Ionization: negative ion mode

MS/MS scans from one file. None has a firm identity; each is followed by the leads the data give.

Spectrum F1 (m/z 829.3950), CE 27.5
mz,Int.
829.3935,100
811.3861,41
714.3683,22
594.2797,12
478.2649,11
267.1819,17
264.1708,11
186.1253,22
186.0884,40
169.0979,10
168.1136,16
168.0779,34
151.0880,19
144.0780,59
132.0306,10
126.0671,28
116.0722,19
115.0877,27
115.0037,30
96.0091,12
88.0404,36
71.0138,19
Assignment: Losses from the precursor: H2O to 811.3861. Low-mass fragments fit 168.0779 C7H10N3O2-, 151.0880 C8H11N2O-, 144.0780 C5H10N3O2-, 126.0671 C5H8N3O-, 116.0722 C5H10NO2-, 115.0877 C5H11N2O-, 115.0037 C4H3O4-, 96.0091 C4H2NO2-, 88.0404 C3H6NO2-, 71.0138 C3H3O2-.

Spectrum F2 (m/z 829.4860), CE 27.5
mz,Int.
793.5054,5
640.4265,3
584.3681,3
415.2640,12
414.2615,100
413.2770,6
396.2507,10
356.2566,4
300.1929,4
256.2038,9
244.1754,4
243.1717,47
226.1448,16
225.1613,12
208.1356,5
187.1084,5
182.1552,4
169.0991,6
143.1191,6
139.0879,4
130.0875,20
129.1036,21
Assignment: Low-mass fragments fit 169.0991 C8H13N2O2-, 143.1191 C7H15N2O-, 130.0875 C6H12NO2-, 129.1036 C6H13N2O-.

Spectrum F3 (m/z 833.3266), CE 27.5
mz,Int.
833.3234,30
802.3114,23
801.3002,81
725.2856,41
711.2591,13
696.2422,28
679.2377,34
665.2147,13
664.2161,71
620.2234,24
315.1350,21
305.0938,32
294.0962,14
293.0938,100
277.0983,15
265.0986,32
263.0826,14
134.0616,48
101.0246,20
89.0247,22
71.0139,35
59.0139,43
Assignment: Losses from the precursor: CH4O to 801.3002. Low-mass fragments fit 101.0246 C4H5O3-, 89.0247 C3H5O3-, 71.0139 C3H3O2-, 59.0139 C2H3O2-.
